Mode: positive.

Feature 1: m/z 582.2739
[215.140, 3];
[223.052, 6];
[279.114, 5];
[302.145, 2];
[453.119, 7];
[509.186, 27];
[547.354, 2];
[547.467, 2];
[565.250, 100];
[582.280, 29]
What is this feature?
Ion formula probably C29H46NO7P2+. Retention 3.5 min.
Peak formulas, by exact mass: 582.280: C29H46NO7P2+ (precursor); 565.250: C29H43O7P2+ (loss of NH3); 509.186: C25H35O7P2+ (loss of C4H11N); 223.052: C11H12O3P+

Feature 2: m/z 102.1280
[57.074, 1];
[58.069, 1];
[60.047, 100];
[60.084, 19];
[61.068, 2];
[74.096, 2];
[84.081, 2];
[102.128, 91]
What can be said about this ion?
Ion formula probably C6H16N+. Retention 3.5 min.

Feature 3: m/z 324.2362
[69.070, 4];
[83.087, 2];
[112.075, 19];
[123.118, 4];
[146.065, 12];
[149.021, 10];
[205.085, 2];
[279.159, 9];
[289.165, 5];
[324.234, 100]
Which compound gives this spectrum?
By mass alone: 123.118 C9H15+, 69.070 C5H9+. No confident formula. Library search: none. Retention 3.5 min.

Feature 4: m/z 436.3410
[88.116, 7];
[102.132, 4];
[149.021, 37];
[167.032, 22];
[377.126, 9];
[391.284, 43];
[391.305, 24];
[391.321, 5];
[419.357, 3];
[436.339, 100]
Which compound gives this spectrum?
Ion formula probably C26H46NO4+. A better scan would help confirm this. Retention 3.5 min.

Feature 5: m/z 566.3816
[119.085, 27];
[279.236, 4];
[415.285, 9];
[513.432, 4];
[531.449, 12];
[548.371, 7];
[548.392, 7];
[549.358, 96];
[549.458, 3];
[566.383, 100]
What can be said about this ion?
By mass alone: 119.085 C9H11+. No confident formula. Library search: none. Retention 3.5 min.

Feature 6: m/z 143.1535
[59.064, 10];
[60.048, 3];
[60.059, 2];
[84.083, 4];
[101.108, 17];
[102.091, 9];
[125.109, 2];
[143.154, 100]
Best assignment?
Likely formula C8H18N2 ([M+H]+, ion C8H19N2+). Retention 3.6 min.

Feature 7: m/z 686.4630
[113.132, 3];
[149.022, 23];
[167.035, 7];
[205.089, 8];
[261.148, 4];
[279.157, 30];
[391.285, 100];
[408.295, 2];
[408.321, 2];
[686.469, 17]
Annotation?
Likely formula C40H60O8 ([M+NH4]+, ion C40H64NO8+). This ion alone may not settle the call. Retention 3.6 min.
Peak formulas, by exact mass: 686.469: C40H64NO8+ (precursor); 391.285: C24H39O4+; 261.148: C16H21O3+; 167.035: C8H7O4+; 149.022: C8H5O3+

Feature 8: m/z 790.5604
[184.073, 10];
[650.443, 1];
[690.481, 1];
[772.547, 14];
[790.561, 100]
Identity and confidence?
Ion formula probably C42H81NO10P+. Likely class: Glycerophospholipids. Retention 3.6 min.
Peak formulas, by exact mass: 790.561: C42H81NO10P+ (precursor); 772.547: C42H79NO9P+ (loss of H2O); 650.443: C33H65NO9P+; 184.073: C5H15NO4P+

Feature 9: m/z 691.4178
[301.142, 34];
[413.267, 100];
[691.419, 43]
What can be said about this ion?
Ion formula probably C40H60NaO8+. Retention 3.6 min.
Peak formulas, by exact mass: 691.419: C40H60NaO8+ (precursor); 301.142: C16H22NaO4+

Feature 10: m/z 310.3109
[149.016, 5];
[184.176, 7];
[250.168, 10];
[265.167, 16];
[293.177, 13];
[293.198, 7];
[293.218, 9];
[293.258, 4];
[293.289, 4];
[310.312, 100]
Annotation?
Composition C20H40NO+; not identified further. A better scan would help confirm this. Retention 3.6 min.

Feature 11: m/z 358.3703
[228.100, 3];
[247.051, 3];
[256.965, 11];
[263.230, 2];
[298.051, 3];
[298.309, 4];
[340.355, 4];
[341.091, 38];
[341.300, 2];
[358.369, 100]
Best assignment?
Ion formula probably C22H48NO2+. Retention 3.6 min.

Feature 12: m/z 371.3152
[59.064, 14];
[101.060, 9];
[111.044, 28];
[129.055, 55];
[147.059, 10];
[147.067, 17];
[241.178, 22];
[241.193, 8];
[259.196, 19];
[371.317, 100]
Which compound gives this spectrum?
[M+H]+ of C22H42O4; best candidate, uncertain: Di(2-ethylhexyl) adipate, CCCCC(CC)COC(=O)CCCCC(=O)OCC(CC)CCCC. Likely class: Fatty Acyls. Retention 3.7 min.
Ranked candidates for C22H42O4 [M+H]+: Di(2-ethylhexyl) adipate, CCCCC(CC)COC(=O)CCCCC(=O)OCC(CC)CCCC: 0.56; Dioctyl adipate, CCCCCCCCOC(=O)CCCCC(=O)OCCCCCCCC: 0.12; bis(6-methylheptyl) hexanedioate, CC(C)CCCCCOC(=O)CCCCC(=O)OCCCCCC(C)C: 0.04; none of these: 0.28
Peak formulas, by exact mass: 371.317: C22H43O4+ (precursor); 241.178: C14H25O3+; 129.055: C6H9O3+; 111.044: C6H7O2+; 101.060: C5H9O2+

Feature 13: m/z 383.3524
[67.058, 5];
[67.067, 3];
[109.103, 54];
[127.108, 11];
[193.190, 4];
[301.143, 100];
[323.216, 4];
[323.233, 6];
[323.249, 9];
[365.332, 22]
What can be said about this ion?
Ion formula probably C24H47O3+. This ion alone may not settle the call. Retention 3.7 min.

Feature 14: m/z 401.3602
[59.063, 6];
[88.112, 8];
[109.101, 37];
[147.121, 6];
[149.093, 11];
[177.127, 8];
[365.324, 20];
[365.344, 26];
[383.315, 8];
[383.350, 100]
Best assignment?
Neutral losses: H2O to 383.350. By mass alone: 109.101 C8H13+, 88.112 C5H14N+. No confident formula. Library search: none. Retention 3.7 min.

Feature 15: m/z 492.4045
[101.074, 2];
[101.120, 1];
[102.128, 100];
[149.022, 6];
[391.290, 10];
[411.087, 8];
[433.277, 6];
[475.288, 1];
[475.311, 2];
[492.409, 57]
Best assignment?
Tentative formulas, best first: C30H54NO4+ 0.51. If right, neutral C30H53NO4, [M+H]+. Assuming C30H54NO4+: fragments: 149.022 C8H5O3+, 102.128 C6H16N+. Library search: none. Retention 3.7 min.

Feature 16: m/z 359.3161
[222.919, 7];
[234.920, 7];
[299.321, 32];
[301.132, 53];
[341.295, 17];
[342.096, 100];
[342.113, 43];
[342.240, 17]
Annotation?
Composition C21H43O4+; not identified further. A better scan would help confirm this. Retention 3.7 min.

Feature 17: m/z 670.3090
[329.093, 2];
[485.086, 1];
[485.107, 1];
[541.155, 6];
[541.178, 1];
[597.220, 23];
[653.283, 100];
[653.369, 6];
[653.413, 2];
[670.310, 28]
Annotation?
Neutral losses: NH3 to 653.283. No confident formula. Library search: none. Retention 3.7 min.

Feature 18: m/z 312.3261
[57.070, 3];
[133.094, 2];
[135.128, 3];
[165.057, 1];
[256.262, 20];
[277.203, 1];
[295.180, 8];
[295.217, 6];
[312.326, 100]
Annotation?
Composition C20H42NO+; not identified further. A better scan would help confirm this. Retention 3.7 min.

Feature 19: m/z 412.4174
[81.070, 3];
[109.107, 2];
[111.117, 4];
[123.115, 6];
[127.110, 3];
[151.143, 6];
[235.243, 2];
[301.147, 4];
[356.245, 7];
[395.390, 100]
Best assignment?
Neutral losses: NH3 to 395.390. Tentative formulas, best first: C26H54NO2+ 0.55. If right, neutral C26H53NO2, [M+H]+. Assuming C26H54NO2+: assigned ions: 395.390 C26H51O2+, 111.117 C8H15+. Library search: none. Retention 3.7 min.

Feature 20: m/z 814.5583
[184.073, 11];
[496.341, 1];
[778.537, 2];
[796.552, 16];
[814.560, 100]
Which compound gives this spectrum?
Ion formula probably C44H81NO10P+. Likely class: Glycerophospholipids. Retention 3.8 min.
Peak formulas, by exact mass: 814.560: C44H81NO10P+ (precursor); 796.552: C44H79NO9P+ (loss of H2O); 778.537: C44H77NO8P+ (loss of 2 H2O); 184.073: C5H15NO4P+

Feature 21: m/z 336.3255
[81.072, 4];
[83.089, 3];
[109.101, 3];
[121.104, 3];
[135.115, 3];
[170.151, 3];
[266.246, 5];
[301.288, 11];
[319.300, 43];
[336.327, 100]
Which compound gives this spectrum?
Ion formula probably C22H42NO+. Retention 3.9 min.
Peak formulas, by exact mass: 336.327: C22H42NO+ (precursor); 319.300: C22H39O+ (loss of NH3); 301.288: C22H37+ (loss of H2O + NH3); 109.101: C8H13+

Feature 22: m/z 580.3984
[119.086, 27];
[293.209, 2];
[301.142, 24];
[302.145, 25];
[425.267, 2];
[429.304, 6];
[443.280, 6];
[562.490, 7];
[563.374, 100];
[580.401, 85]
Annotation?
By mass alone: 119.086 C9H11+. Tentative formulas, best first: C28H58N3O7S+ 0.09. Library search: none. Retention 3.9 min.

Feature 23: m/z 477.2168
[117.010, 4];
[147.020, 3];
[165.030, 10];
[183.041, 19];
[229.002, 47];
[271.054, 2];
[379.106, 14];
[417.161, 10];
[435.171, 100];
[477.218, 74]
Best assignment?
Ion formula probably C22H39O7P2+. Likely class: Benzene and substituted derivatives. Retention 4.0 min.
Peak formulas, by exact mass: 477.218: C22H39O7P2+ (precursor); 435.171: C19H33O7P2+ (loss of C3H6); 417.161: C19H31O6P2+ (loss of C3H8O); 379.106: C15H25O7P2+ (loss of C7H14); 229.002: C5H11O6P2+; 165.030: C5H10O4P+

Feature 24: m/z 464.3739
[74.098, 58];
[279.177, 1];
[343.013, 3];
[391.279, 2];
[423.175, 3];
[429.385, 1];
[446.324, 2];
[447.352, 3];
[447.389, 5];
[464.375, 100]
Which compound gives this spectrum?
Ion formula probably C28H50NO4+. A better scan would help confirm this. Retention 4.0 min.

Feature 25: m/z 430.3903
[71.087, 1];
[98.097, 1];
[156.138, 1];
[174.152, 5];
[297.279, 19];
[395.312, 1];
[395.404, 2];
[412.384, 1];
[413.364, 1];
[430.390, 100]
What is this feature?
Composition C25H52NO4+; not identified further. Likely class: Fatty Acyls. A better scan would help confirm this. Retention 4.0 min.
Peak formulas, by exact mass: 430.390: C25H52NO4+ (precursor); 413.364: C25H49O4+ (loss of NH3); 297.279: C19H37O2+; 156.138: C9H18NO+; 98.097: C6H12N+

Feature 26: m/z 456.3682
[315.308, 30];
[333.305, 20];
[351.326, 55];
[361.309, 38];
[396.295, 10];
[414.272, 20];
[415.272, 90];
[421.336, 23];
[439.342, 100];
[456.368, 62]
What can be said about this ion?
Composition C26H50NO5+; not identified further. A better scan would help confirm this. Retention 4.0 min.
Peak formulas, by exact mass: 456.368: C26H50NO5+ (precursor); 439.342: C26H47O5+ (loss of NH3); 361.309: C24H41O2+ (loss of C2H9NO3); 351.326: C23H43O2+; 333.305: C22H39NO+•

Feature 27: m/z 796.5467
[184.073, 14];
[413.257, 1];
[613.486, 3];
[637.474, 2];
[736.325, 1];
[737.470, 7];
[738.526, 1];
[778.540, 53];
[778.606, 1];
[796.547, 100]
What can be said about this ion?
Likely formula C44H78NO9P ([M+H]+, ion C44H79NO9P+). Retention 4.1 min.
Peak formulas, by exact mass: 796.547: C44H79NO9P+ (precursor); 778.540: C44H77NO8P+ (loss of H2O); 184.073: C5H15NO4P+

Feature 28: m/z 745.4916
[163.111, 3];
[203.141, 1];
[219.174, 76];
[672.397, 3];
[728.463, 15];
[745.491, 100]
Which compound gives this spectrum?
[M+NH4]+ of C44H61N3O6; best candidate, uncertain: CC(C)(C)c1cc(Cn2c(=O)n(Cc3cc(C(C)(C)C)c(O)c(C(C)(C)C)c3)c(=O)n(Cc3cc(C(C)(C)C)c(O)c(C(C)(C)C)c3)c2=O)ccc1O. Likely class: Benzene and substituted derivatives. Retention 4.2 min.
Ranked candidates for C44H61N3O6 [M+NH4]+: CC(C)(C)c1cc(Cn2c(=O)n(Cc3cc(C(C)(C)C)c(O)c(C(C)(C)C)c3)c(=O)n(Cc3cc(C(C)(C)C)c(O)c(C(C)(C)C)c3)c2=O)ccc1O: 0.67; none of these: 0.33
Peak formulas, by exact mass: 745.491: C44H65N4O6+ (precursor); 728.463: C44H62N3O6+ (loss of NH3); 219.174: C15H23O+

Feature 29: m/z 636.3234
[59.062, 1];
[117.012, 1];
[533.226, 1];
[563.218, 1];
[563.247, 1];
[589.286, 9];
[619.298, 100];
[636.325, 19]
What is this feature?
Neutral losses: NH3 to 619.298. Tentative formulas, best first: C42H42N3O3+ 0.14. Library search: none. Retention 4.3 min.

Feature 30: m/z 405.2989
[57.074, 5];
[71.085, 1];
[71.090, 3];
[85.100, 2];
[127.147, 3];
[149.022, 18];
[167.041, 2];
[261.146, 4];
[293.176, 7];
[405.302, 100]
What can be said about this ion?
Composition C25H41O4+; not identified further. A better scan would help confirm this. Retention 4.3 min.

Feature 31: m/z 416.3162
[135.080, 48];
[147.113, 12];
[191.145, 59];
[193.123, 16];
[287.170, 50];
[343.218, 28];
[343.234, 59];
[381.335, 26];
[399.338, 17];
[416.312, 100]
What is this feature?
By mass alone: 147.113 C6H15N2O2+. No confident formula. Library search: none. Retention 4.3 min.

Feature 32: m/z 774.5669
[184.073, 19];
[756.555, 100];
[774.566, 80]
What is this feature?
Tentatively the lipid PC 34:2;O (C42H80NO9P, [M+H]+). A better scan would help confirm this. Retention 4.4 min.
Peak formulas, by exact mass: 774.566: C42H81NO9P+ (precursor); 756.555: C42H79NO8P+ (loss of H2O); 184.073: C5H15NO4P+

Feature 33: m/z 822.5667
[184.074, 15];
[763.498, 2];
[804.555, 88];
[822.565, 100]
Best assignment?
Likely formula C46H80NO9P ([M+H]+, ion C46H81NO9P+). Likely class: Glycerophospholipids. Retention 4.4 min.
Peak formulas, by exact mass: 822.565: C46H81NO9P+ (precursor); 804.555: C46H79NO8P+ (loss of H2O); 184.074: C5H15NO4P+

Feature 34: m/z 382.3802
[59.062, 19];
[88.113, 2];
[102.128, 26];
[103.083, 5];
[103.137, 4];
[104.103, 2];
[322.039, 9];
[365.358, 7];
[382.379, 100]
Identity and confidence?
By mass alone: 102.128 C6H16N+, 88.113 C5H14N+. No confident formula. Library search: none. Retention 4.5 min.

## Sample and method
Run type: pooled QC
Dataset: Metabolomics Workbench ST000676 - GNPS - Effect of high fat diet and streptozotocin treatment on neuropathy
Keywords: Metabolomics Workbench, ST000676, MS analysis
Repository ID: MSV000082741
